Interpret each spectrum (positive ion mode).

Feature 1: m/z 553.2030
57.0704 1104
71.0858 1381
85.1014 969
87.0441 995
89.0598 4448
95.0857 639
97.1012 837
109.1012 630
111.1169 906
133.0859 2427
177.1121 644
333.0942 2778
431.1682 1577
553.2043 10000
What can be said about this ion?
Best ion formula, uncertain: C28H34NaO10+. A better scan would help confirm this. Estimated probability 0.64. tR 4.3 min.
Assigned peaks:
- 57.0704 C4H9+
- 71.0858 C5H11+
- 85.1014 C6H13+
- 87.0441 C4H7O2+
- 89.0598 C4H9O2+
- 95.0857 C7H11+
- 97.1012 C7H13+
- 109.1012 C8H13+
- 111.1169 C8H15+
- 133.0859 C6H13O3+
- 177.1121 C8H17O4+
- 333.0942 C15H18NaO7+
- 553.2043 C28H34NaO10+ precursor

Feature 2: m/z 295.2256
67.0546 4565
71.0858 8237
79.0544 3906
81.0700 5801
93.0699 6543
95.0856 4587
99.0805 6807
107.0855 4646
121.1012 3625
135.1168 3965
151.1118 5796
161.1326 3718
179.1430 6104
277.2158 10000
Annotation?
A weak lead: FA 18:3;O, C18H30O3, [M+H]+. Estimated probability 0.55. tR 4.3 min.
Assigned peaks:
- 67.0546 C5H7+
- 71.0858 C5H11+
- 79.0544 C6H7+
- 81.0700 C6H9+
- 93.0699 C7H9+
- 95.0856 C7H11+
- 99.0805 C6H11O+
- 107.0855 C8H11+
- 135.1168 C10H15+
- 151.1118 C10H15O+
- 161.1326 C12H17+
- 179.1430 C12H19O+
- 277.2158 C18H29O2+ (H2O lost)

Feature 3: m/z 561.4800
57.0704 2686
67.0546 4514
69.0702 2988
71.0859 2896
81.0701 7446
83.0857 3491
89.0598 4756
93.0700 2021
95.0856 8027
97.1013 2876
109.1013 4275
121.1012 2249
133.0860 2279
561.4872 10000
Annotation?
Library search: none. No formula scored well. Small ions: 109.1013 C8H13+, 97.1013 C7H13+, 95.0856 C7H11+, 93.0700 C7H9+, 89.0598 C4H9O2+, 83.0857 C6H11+, 81.0701 C6H9+, 71.0859 C5H11+, 69.0702 C5H9+, 67.0546 C5H7+, 57.0704 C4H9+. Commonly read as 89.0598 (polyethylene glycol unit), though other structures fit. tR 4.3 min.

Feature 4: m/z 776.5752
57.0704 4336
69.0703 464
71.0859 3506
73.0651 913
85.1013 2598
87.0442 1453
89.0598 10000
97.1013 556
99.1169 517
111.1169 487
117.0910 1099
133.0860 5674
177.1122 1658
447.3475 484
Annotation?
C38H82NO14+; most likely C38H78O14 as [M+NH4]+. No structure assigned. Estimated probability 0.85. tR 4.3 min.
Ranked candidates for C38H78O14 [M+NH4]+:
- 0.30 CCCCCCCCCCCCOCCOCCOCCOCCOCCOCCOCCOCCOCCOCCOCCOCCOCCO
- 0.70 something else
Assigned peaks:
- 57.0704 C4H9+
- 69.0703 C5H9+
- 71.0859 C5H11+
- 73.0651 C4H9O+
- 85.1013 C6H13+
- 87.0442 C4H7O2+
- 89.0598 C4H9O2+
- 97.1013 C7H13+
- 99.1169 C7H15+
- 111.1169 C8H15+
- 117.0910 C6H13O2+
- 133.0860 C6H13O3+
- 177.1122 C8H17O4+

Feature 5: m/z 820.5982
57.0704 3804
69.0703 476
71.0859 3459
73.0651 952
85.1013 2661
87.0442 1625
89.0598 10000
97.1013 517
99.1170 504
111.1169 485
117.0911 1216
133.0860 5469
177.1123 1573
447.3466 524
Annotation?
C40H86NO15+; most likely C40H82O15 as [M+NH4]+. No structure assigned. Estimated probability 0.88. tR 4.4 min.
Ranked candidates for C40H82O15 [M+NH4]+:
- 0.42 CCCCCCCCCCCCOCCOCCOCCOCCOCCOCCOCCOCCOCCOCCOCCOCCOCCOCCO
- 0.58 something else
Assigned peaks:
- 57.0704 C4H9+
- 69.0703 C5H9+
- 71.0859 C5H11+
- 73.0651 C4H9O+
- 85.1013 C6H13+
- 87.0442 C4H7O2+
- 89.0598 C4H9O2+
- 97.1013 C7H13+
- 99.1170 C7H15+
- 111.1169 C8H15+
- 117.0911 C6H13O2+
- 133.0860 C6H13O3+
- 177.1123 C8H17O4+
- 447.3466 C28H47O4+

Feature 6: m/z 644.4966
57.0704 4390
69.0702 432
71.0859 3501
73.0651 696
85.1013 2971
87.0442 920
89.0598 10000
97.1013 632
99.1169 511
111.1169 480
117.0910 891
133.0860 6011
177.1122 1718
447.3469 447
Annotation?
[M+NH4]+ of C32H66O11; a weak lead is CCCCCCCCCCCCOCCOCCOCCOCCOCCOCCOCCOCCOCCOCCO or something close to it. Estimated probability 0.54. tR 4.4 min.
Ranked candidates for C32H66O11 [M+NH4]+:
- 0.54 CCCCCCCCCCCCOCCOCCOCCOCCOCCOCCOCCOCCOCCOCCO
- 0.46 something else
Assigned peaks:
- 57.0704 C4H9+
- 69.0702 C5H9+
- 71.0859 C5H11+
- 73.0651 C4H9O+
- 85.1013 C6H13+
- 87.0442 C4H7O2+
- 89.0598 C4H9O2+
- 97.1013 C7H13+
- 99.1169 C7H15+
- 111.1169 C8H15+
- 117.0910 C6H13O2+
- 133.0860 C6H13O3+
- 177.1122 C8H17O4+

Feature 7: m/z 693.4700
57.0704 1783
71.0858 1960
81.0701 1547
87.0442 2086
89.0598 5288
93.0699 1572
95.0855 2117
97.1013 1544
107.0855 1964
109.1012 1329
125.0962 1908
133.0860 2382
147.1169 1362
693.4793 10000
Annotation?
C34H70NaO12+; most likely C34H70O12 as [M+Na]+. No structure assigned. Another ion of the same compound would help confirm this. Estimated probability 0.72. tR 4.4 min.
Assigned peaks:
- 57.0704 C4H9+
- 71.0858 C5H11+
- 81.0701 C6H9+
- 87.0442 C4H7O2+
- 89.0598 C4H9O2+
- 93.0699 C7H9+
- 95.0855 C7H11+
- 97.1013 C7H13+
- 107.0855 C8H11+
- 109.1012 C8H13+
- 133.0860 C6H13O3+
- 147.1169 C11H15+
- 693.4793 C34H70NaO12+ precursor

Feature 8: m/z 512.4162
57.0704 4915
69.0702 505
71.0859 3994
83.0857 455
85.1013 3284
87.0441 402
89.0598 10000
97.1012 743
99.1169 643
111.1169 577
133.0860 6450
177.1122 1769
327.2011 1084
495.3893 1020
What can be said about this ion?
[M+NH4]+ of C26H54O8; a weak lead is Dodecylheptaglycol, CCCCCCCCCCCCOCCOCCOCCOCCOCCOCCOCCO or something close to it. Estimated probability 0.54. tR 4.4 min.
Ranked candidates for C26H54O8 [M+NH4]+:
- 0.54 Dodecylheptaglycol, CCCCCCCCCCCCOCCOCCOCCOCCOCCOCCOCCO
- 0.46 something else
Assigned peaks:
- 57.0704 C4H9+
- 69.0702 C5H9+
- 71.0859 C5H11+
- 83.0857 C6H11+
- 85.1013 C6H13+
- 87.0441 C4H7O2+
- 89.0598 C4H9O2+
- 97.1012 C7H13+
- 99.1169 C7H15+
- 111.1169 C8H15+
- 133.0860 C6H13O3+
- 177.1122 C8H17O4+
- 327.2011 C14H31O8+
- 495.3893 C26H55O8+ (NH3 lost)

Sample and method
Source: Homo sapiens
MS platform: Q Exactive
Sample metadata: material: arm skin swab; extract: ethanol-water (9:1); method: C18 reverse phase, positive ESI, Q Exactive; time: day 5
